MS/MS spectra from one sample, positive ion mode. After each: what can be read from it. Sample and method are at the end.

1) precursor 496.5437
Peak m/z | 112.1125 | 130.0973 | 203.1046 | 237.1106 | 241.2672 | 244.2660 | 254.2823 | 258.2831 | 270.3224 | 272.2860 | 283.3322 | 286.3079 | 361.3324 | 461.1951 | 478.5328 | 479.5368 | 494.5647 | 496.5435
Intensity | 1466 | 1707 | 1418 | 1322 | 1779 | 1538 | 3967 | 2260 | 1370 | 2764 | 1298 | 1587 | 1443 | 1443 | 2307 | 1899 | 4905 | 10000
Mass differences fit H2O to 478.5328. By mass alone: 112.1125 C7H14N+. Elutes at 554 s.

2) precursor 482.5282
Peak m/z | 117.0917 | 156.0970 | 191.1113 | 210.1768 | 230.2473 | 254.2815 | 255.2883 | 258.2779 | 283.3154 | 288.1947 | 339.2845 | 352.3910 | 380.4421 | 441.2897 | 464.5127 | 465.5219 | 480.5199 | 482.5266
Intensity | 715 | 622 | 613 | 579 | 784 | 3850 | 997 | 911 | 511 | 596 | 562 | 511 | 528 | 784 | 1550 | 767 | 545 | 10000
By mass alone: 117.0917 C6H13O2+. Elutes at 555 s.

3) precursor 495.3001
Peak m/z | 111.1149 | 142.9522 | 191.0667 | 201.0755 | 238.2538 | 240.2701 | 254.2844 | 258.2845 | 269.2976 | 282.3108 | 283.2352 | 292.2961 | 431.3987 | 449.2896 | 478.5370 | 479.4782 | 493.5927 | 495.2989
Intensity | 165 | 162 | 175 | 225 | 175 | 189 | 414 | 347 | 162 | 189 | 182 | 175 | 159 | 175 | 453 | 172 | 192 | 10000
Ion formula C29H45NaO3P+; adduct and structure open. Another ion of the same compound would help confirm this. Elutes at 562 s.

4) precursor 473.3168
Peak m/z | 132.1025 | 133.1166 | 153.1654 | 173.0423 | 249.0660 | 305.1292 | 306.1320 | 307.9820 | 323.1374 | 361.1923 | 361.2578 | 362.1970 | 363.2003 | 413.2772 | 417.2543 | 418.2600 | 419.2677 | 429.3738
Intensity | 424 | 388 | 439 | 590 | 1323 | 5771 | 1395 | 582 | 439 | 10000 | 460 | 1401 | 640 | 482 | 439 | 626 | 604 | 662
Likely formula C29H45O3P ([M+H]+, ion C29H46O3P+). Estimated probability 0.89. Elutes at 562 s.
Possible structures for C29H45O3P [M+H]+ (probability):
- CC(C)(C)c1ccc(OP(C)(=O)Oc2ccc(C(C)(C)C)cc2C(C)(C)C)c(C(C)(C)C)c1, p=25%
- bis(2,4-ditert-butylphenyl) methyl phosphite, COP(Oc1ccc(C(C)(C)C)cc1C(C)(C)C)Oc1ccc(C(C)(C)C)cc1C(C)(C)C, p=14%
- Cc1cc(C(C)(C)C)c(OP(O)Oc2ccc(C(C)(C)C)cc2C(C)(C)C)c(C(C)(C)C)c1, p=11%
- none of these, p=50%

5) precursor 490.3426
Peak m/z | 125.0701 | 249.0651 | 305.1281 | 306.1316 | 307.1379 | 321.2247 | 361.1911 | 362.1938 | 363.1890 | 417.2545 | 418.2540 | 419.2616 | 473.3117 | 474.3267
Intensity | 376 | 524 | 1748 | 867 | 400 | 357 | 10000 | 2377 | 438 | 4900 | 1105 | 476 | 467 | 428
Ion formula probably C29H49NO3P+. Another ion of the same compound would help confirm this. Estimated probability 0.81. Elutes at 564 s.

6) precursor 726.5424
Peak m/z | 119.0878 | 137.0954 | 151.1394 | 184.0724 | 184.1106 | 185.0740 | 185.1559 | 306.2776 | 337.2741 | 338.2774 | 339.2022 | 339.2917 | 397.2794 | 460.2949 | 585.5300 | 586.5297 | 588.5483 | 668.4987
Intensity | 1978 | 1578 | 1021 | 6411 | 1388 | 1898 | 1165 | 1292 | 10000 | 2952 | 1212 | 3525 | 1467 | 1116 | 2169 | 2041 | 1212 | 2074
Ion formula probably C41H77NO7P+. Class: Glycerophospholipids. Estimated probability 0.64. Elutes at 566 s.

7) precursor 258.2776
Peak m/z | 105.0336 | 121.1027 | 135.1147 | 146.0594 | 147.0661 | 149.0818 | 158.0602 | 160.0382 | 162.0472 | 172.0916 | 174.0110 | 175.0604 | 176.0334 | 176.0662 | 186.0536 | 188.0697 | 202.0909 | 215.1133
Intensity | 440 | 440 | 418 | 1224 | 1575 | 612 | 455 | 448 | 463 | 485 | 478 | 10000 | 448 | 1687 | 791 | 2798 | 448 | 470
Ion formula probably C16H36NO+. Some main peaks are unassigned, so the spectrum may be mixed. Elutes at 572 s.

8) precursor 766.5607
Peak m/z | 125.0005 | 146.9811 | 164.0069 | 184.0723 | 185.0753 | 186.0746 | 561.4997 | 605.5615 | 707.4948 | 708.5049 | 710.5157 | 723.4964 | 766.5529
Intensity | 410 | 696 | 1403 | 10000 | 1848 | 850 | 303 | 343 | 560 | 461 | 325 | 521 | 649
Likely formula C40H80NO10P ([M+H]+, ion C40H81NO10P+). Class: Glycerophospholipids. Estimated probability 0.83. Elutes at 574 s.

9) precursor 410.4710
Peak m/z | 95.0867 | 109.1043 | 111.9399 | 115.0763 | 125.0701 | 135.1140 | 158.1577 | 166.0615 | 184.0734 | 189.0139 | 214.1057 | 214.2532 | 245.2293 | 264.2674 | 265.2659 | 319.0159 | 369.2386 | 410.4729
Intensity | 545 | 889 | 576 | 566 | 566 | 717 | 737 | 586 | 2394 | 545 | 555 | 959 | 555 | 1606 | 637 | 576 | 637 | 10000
No confident match or formula. Elutes at 575 s.

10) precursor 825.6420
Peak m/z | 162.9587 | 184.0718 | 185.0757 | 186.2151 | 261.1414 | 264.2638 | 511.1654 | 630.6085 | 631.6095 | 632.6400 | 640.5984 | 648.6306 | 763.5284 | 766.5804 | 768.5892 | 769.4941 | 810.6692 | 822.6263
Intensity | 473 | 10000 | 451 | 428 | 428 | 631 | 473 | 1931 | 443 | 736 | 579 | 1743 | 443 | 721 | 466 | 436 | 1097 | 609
Ion formula probably C47H90N2O7P+. Estimated probability 0.74. Elutes at 578 s.

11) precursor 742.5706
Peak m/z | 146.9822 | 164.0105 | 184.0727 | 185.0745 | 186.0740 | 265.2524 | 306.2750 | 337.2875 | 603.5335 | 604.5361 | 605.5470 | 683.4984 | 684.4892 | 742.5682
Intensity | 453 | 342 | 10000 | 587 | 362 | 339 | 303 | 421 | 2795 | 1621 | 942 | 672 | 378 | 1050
Likely formula C42H80NO7P ([M+H]+, ion C42H81NO7P+). Estimated probability 0.89. Elutes at 579 s.

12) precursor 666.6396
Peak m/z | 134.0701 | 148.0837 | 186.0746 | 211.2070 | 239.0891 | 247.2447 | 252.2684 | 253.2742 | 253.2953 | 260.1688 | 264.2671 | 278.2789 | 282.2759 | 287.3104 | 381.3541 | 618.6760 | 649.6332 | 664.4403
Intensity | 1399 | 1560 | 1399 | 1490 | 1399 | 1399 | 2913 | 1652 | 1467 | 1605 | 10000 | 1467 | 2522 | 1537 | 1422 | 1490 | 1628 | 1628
By mass alone: 134.0701 C7H8N3+. Tentative formulas, best first: C42H84NO4+ (36% of fragment height). Elutes at 580 s.

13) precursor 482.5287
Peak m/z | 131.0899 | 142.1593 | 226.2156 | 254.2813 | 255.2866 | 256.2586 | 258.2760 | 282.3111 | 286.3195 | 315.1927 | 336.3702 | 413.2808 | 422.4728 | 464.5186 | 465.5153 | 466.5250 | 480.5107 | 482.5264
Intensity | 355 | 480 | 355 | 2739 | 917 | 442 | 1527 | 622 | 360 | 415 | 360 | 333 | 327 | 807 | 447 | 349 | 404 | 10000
Mass differences fit H2O to 464.5186. Ion formula C32H68NO+; adduct and structure open. This scan alone may not settle the call. Elutes at 585 s.

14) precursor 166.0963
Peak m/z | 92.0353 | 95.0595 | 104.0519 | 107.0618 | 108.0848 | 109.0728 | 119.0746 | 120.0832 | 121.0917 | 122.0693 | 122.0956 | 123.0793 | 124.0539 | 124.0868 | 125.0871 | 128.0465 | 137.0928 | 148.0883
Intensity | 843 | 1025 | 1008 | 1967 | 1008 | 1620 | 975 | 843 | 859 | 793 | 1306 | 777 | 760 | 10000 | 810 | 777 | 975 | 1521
Mass differences fit C2H2O to 124.0868. Likely formula C8H11N3O ([M+H]+, ion C8H12N3O+). Estimated probability 0.70. Elutes at 586 s.
Possible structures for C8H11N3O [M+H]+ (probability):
- CC(=O)Nc1c(N)cccc1N (in silico), p=4%
- CC(=O)Nc1nc(N)ccc1C (in silico), p=3%
- CC(=O)Nc1cc(C)cc(N)n1 (in silico), p=3%
- none of these, p=90%

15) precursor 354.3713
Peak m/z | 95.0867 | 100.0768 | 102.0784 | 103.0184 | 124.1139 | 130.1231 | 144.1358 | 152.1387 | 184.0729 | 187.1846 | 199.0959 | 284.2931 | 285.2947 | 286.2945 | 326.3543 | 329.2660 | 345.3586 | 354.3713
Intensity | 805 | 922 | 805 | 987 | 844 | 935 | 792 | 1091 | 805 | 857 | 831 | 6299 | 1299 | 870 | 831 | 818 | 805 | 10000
Likely formula C23H47NO ([M+H]+, ion C23H48NO+). Elutes at 590 s.

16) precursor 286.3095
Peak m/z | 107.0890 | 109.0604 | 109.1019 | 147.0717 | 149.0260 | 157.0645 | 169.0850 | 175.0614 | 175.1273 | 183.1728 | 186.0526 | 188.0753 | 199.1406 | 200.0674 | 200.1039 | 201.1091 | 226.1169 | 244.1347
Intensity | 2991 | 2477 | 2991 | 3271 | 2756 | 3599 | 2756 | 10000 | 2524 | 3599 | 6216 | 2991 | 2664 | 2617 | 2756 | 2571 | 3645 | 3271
Unknown. Elutes at 594 s.

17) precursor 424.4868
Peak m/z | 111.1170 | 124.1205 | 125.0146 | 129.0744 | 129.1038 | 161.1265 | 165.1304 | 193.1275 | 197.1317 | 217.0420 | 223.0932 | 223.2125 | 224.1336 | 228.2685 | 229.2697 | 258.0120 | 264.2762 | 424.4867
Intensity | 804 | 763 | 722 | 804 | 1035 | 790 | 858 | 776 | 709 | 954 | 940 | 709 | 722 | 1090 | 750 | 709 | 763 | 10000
Ion formula probably C29H62N+. This scan alone may not settle the call. Elutes at 596 s.

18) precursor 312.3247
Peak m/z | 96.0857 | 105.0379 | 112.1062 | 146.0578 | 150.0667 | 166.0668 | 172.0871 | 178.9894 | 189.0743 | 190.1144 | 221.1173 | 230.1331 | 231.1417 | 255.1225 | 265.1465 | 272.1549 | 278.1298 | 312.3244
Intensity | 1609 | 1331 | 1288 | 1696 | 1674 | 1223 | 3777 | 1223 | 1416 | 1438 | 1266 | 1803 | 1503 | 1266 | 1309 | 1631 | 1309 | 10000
Ion formula probably C20H42NO+. This scan alone may not settle the call. Some main peaks are unassigned, so the spectrum may be mixed. Elutes at 598 s.

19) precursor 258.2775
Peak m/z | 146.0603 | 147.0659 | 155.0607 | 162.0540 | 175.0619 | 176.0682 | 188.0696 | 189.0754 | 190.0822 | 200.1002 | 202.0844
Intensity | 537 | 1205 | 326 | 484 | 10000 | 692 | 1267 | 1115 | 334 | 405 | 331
Ion formula probably C16H36NO+. Some main peaks are unassigned, so the spectrum may be mixed. Elutes at 604 s.

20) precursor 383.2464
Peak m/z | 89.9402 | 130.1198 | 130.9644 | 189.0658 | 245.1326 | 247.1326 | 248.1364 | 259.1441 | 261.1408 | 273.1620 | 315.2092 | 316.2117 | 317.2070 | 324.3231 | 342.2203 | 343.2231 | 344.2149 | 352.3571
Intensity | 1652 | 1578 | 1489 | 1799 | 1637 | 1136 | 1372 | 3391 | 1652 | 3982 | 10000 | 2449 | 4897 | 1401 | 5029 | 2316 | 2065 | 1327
Ion formula probably C27H31N2+. Some main peaks are unassigned, so the spectrum may be mixed. Elutes at 607 s.

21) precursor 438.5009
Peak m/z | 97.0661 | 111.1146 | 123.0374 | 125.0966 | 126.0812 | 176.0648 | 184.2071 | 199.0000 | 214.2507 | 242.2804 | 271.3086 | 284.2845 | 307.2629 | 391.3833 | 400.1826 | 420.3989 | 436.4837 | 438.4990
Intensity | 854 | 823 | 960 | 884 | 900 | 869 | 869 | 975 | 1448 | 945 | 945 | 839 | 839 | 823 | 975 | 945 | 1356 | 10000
Ion formula probably C30H64N+. Elutes at 608 s.

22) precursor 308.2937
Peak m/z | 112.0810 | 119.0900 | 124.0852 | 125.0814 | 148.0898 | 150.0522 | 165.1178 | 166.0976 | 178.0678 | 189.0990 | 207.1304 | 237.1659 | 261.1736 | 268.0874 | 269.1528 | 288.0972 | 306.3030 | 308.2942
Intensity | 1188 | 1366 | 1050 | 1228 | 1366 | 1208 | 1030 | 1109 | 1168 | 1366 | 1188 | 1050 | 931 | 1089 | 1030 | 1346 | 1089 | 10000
Ion formula probably C20H38NO+. This scan alone may not settle the call. Some main peaks are unassigned, so the spectrum may be mixed. Elutes at 614 s.

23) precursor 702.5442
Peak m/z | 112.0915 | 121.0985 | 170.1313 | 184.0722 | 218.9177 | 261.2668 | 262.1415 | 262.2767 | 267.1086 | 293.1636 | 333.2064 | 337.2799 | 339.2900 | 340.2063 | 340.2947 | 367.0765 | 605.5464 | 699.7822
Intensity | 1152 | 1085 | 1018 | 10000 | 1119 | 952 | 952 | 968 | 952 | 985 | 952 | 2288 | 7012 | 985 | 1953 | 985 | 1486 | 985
Ion formula probably C39H77NO7P+. This scan alone may not settle the call. Estimated probability 0.55. Elutes at 614 s.

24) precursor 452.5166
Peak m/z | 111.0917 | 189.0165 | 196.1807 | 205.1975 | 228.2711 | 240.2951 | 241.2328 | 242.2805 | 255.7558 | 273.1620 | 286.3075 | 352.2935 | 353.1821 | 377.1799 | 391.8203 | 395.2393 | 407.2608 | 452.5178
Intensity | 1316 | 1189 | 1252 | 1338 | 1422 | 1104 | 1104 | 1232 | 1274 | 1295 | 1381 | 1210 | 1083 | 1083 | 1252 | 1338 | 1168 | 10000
Ion formula probably C31H66N+. This scan alone may not settle the call. Some main peaks are unassigned, so the spectrum may be mixed. Elutes at 634 s.

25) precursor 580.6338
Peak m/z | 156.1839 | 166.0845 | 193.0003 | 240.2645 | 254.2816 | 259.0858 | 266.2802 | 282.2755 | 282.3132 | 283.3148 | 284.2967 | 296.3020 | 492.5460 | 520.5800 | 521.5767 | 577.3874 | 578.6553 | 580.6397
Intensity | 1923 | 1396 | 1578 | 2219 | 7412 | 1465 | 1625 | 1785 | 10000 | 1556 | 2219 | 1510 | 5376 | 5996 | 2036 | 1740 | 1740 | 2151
Ion formula probably C39H82NO+. Elutes at 637 s.

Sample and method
Mass spectrometer: maXis
Run type: blank
Data set: WinCF pH Experiment Dec 2015
Keywords: Cystic Fibrosis
